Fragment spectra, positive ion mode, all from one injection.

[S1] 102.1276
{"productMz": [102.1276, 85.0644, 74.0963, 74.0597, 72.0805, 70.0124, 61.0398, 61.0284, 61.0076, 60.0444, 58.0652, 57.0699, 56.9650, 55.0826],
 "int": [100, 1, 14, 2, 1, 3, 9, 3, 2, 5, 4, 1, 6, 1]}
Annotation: Tentatively Triethylamine, CCN(CC)CC (C6H15N, [M+H]+). Elutes at 9.4 min.

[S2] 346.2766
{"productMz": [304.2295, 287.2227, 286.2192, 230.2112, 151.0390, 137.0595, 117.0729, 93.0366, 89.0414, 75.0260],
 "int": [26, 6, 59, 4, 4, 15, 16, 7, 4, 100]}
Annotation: Mass differences fit C3H6 to 304.2295. Tentative formulas, best first: C19H40NO2S+, score 0.17. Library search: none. Elutes at 9.4 min.

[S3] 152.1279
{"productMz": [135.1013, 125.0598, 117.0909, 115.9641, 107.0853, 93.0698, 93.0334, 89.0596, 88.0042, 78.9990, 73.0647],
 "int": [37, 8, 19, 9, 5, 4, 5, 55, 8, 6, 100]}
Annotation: Tentatively 2-(2-Ethoxyethoxy)ethanol, CCOCCOCCO (C6H14O3, [M+NH4]+). Class: Organooxygen compounds. Elutes at 9.4 min.
Candidates for C6H14O3 [M+NH4]+, with the chance of each: 2-(2-Ethoxyethoxy)ethanol, CCOCCOCCO (0.65); something else (0.35)
Peak formulas, by exact mass: m/z 135.1013 C6H15O3+ (loss of NH3); m/z 117.0909 C6H13O2+ (loss of H2O + NH3); m/z 89.0596 C4H9O2+ (loss of C2H9NO); m/z 73.0647 C4H9O+ (loss of C2H9NO2)

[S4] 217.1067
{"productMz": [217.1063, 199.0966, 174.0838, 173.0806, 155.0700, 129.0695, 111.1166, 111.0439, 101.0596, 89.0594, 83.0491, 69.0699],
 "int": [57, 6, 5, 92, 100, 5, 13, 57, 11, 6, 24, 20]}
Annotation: Tentatively Lactone G (AA-DEG), O=C1CCCCC(=O)OCCOCCO1 or a related isomer (C10H16O5, [M+H]+). Elutes at 9.4 min.
Candidates, with the chance of each: Lactone G (AA-DEG), O=C1CCCCC(=O)OCCOCCO1 as [M+H]+ (0.47); bis(2-hydroxyethyl) hexanedioate, O=C(CCCCC(=O)OCCO)OCCO as [M+H-H2O]+ (0.07); 6-[2-(2-hydroxyethoxy)ethoxy]-6-oxohexanoic acid, O=C(O)CCCCC(=O)OCCOCCO as [M+H-H2O]+ (0.06); something else (0.40)
Peak formulas, by exact mass: m/z 217.1063 C10H17O5+ (precursor); m/z 199.0966 C10H15O4+ (loss of H2O); m/z 173.0806 C8H13O4+ (loss of C2H4O); m/z 155.0700 C8H11O3+ (loss of C2H6O2); m/z 111.1166 C8H15+ (loss of C2H2O5); m/z 111.0439 C6H7O2+ (loss of C4H10O3); m/z 101.0596 C5H9O2+ (loss of C5H8O3); m/z 89.0594 C4H9O2+ (loss of C6H8O3); m/z 83.0491 C5H7O+ (loss of C5H10O4); m/z 69.0699 C5H9+ (loss of C5H8O5)

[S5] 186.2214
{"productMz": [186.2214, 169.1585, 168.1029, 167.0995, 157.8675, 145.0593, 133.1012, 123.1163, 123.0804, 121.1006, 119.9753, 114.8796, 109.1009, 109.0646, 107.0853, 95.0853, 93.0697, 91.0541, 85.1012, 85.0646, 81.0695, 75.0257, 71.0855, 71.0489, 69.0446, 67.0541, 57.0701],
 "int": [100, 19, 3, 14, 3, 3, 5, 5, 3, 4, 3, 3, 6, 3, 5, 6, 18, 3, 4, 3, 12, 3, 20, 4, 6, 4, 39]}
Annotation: Ion formula C12H28N+; adduct and structure open. Elutes at 9.4 min.

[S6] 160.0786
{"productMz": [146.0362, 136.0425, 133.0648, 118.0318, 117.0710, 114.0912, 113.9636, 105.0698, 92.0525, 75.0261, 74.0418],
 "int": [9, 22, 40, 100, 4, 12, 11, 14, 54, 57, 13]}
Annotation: Best ion formula, uncertain: C7H14NOS+. Elutes at 9.3 min.
Peak formulas, by exact mass: m/z 118.0318 C4H8NOS+ (loss of C3H6); m/z 114.0912 C6H12NO+ (loss of CH2S); m/z 92.0525 C3H10NS+ (loss of C4H4O); m/z 75.0261 C3H7S+ (loss of C4H7NO)

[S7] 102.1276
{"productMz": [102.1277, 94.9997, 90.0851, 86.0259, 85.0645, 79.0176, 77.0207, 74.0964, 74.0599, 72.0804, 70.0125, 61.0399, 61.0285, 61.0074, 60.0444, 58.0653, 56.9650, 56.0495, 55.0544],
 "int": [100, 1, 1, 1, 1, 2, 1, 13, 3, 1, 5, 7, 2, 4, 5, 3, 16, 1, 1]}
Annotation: Ion formula C6H16N+; adduct and structure open. Elutes at 9.2 min.

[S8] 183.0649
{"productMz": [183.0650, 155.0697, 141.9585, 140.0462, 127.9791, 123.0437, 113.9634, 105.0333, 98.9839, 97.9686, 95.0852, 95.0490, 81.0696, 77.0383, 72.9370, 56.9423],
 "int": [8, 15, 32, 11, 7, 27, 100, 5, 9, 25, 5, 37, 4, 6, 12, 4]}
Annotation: Likely formula C9H10O4 ([M+H]+, ion C9H11O4+). Some main peaks are unassigned, so the spectrum may be mixed. Elutes at 9.3 min.

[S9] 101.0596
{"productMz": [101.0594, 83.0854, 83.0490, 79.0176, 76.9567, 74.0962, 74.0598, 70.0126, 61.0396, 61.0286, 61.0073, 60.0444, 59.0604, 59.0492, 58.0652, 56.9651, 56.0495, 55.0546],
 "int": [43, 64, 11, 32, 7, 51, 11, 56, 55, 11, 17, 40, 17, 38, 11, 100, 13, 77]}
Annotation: Likely formula C5H8O2 ([M+H]+, ion C5H9O2+). Some main peaks are unassigned, so the spectrum may be mixed. Elutes at 9.3 min.

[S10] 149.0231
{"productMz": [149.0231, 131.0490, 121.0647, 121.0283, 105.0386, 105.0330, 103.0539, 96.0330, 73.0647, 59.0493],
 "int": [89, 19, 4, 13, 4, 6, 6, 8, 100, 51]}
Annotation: Ion formula C8H5O3+; adduct and structure open. May be an in-source fragment. Some main peaks are unassigned, so the spectrum may be mixed. Elutes at 9.4 min.

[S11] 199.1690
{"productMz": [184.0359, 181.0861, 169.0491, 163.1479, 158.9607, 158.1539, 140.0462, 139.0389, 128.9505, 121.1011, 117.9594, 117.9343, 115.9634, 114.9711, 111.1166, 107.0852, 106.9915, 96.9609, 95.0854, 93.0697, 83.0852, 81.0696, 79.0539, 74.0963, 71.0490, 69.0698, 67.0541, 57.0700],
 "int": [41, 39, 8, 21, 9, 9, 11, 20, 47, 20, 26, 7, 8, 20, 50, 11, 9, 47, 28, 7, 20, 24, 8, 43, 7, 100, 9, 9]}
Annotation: Likely formula C12H22O2 ([M+H]+, ion C12H23O2+). Elutes at 9.4 min.

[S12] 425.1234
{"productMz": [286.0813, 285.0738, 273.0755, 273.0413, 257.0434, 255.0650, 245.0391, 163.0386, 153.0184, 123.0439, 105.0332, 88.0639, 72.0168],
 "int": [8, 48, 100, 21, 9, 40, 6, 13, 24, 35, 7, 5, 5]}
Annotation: Likely formula C23H20O8 ([M+H]+, ion C23H21O8+). Elutes at 9.4 min.
Peak formulas, by exact mass: m/z 273.0755 C15H13O5+ (loss of C8H8O3); m/z 257.0434 C14H9O5+ (loss of C9H12O3); m/z 255.0650 C15H11O4+ (loss of C8H10O4); m/z 163.0386 C9H7O3+; m/z 153.0184 C7H5O4+; m/z 123.0439 C7H7O2+; m/z 105.0332 C7H5O+

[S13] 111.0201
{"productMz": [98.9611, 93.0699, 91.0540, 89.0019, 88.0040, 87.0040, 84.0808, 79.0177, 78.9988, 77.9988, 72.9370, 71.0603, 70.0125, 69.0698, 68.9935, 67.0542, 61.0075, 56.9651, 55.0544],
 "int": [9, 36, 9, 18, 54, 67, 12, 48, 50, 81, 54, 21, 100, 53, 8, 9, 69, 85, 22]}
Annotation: No confident formula. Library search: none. Elutes at 9.2 min.

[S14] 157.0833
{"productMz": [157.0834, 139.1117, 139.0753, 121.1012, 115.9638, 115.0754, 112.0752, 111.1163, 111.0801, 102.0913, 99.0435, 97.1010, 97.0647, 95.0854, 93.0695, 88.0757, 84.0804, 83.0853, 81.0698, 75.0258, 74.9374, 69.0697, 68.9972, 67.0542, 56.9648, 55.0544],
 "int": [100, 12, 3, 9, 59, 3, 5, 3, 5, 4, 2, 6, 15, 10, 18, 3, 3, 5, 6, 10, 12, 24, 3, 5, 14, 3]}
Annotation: Best ion formula, uncertain: C6H14NaO3+. This ion alone may not settle the call. Elutes at 9.4 min.

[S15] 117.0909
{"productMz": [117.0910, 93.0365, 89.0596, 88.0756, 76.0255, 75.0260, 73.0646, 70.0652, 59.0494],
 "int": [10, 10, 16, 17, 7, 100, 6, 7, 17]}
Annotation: Ion formula C6H13O2+; adduct and structure open. May be an in-source fragment. Some main peaks are unassigned, so the spectrum may be mixed. Elutes at 9.3 min.

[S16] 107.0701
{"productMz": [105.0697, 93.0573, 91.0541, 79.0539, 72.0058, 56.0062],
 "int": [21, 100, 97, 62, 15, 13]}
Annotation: Ion formula C4H11O3+; adduct and structure open. This scan alone may not settle the call. Some main peaks are unassigned, so the spectrum may be mixed. Elutes at 9.4 min.

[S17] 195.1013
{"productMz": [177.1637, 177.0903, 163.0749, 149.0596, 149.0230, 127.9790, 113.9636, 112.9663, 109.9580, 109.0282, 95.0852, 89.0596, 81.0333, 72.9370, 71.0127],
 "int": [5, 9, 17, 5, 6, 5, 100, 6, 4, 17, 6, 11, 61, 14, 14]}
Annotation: Likely formula C11H14O3 ([M+H]+, ion C11H15O3+). Elutes at 9.4 min.
Peak formulas, by exact mass: m/z 177.0903 C11H13O2+ (loss of H2O); m/z 163.0749 C10H11O2+ (loss of CH4O); m/z 149.0596 C9H9O2+ (loss of C2H6O); m/z 109.0282 C6H5O2+ (loss of C5H10O); m/z 95.0852 C7H11+ (loss of C4H4O3); m/z 81.0333 C5H5O+ (loss of C6H10O2); m/z 71.0127 C3H3O2+ (loss of C8H12O)

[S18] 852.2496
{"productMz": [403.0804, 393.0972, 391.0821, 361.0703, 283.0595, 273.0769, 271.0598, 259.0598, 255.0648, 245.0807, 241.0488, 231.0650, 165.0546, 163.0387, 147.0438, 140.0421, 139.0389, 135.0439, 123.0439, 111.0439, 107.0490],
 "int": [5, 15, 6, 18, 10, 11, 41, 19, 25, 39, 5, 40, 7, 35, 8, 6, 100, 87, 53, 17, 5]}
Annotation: Best ion formula, uncertain: C45H42NO16+. This ion alone may not settle the call. Elutes at 9.4 min.
Peak formulas, by exact mass: m/z 403.0804 C23H15O7+; m/z 393.0972 C22H17O7+; m/z 391.0821 C22H15O7+; m/z 361.0703 C21H13O6+; m/z 283.0595 C16H11O5+; m/z 273.0769 C18H11NO2+•; m/z 271.0598 C15H11O5+; m/z 259.0598 C14H11O5+; m/z 255.0648 C15H11O4+; m/z 245.0807 C14H13O4+; m/z 241.0488 C14H9O4+; m/z 231.0650 C13H11O4+; m/z 165.0546 C9H9O3+; m/z 163.0387 C9H7O3+; m/z 147.0438 C9H7O2+; m/z 139.0389 C7H7O3+; m/z 135.0439 C8H7O2+; m/z 123.0439 C7H7O2+; m/z 111.0439 C6H7O2+; m/z 107.0490 C7H7O+

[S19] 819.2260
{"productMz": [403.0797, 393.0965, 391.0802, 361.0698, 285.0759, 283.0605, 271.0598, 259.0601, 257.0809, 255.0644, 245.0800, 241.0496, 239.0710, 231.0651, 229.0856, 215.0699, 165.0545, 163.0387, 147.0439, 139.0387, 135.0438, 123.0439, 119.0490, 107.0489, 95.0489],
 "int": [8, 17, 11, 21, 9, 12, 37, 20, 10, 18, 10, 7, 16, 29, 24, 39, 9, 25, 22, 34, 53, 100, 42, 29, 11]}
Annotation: Tentatively Oc1ccc(C2Oc3cc(O)ccc3C(c3c(O)c4c(c5c3OC(c3ccc(O)c(O)c3)C(O)C5)OC(c3ccc(O)c(O)c3)C(O)C4c3ccc(O)cc3O)C2O)cc1 or a related isomer (C45H38O15, [M+H]+). Elutes at 9.4 min.
Peak formulas, by exact mass: m/z 403.0797 C23H15O7+; m/z 393.0965 C22H17O7+; m/z 391.0802 C22H15O7+; m/z 361.0698 C21H13O6+; m/z 285.0759 C16H13O5+; m/z 283.0605 C16H11O5+; m/z 271.0598 C15H11O5+; m/z 259.0601 C14H11O5+; m/z 257.0809 C15H13O4+; m/z 255.0644 C15H11O4+; m/z 245.0800 C14H13O4+; m/z 241.0496 C14H9O4+; m/z 239.0710 C15H11O3+; m/z 231.0651 C13H11O4+; m/z 229.0856 C14H13O3+; m/z 215.0699 C13H11O3+; m/z 165.0545 C9H9O3+; m/z 163.0387 C9H7O3+; m/z 147.0439 C9H7O2+; m/z 139.0387 C7H7O3+; m/z 135.0438 C8H7O2+; m/z 123.0439 C7H7O2+; m/z 119.0490 C8H7O+; m/z 107.0489 C7H7O+; m/z 95.0489 C6H7O+

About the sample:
Organisms in the study include: Aspergillaceae sp., Meruliaceae sp.
MS platform: Q Exactive Plus
Study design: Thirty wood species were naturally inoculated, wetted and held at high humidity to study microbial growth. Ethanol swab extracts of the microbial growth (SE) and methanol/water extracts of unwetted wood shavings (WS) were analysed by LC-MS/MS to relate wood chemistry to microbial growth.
Extract: 50/50 methanol/water
Material: unwetted wood shavings
Dataset: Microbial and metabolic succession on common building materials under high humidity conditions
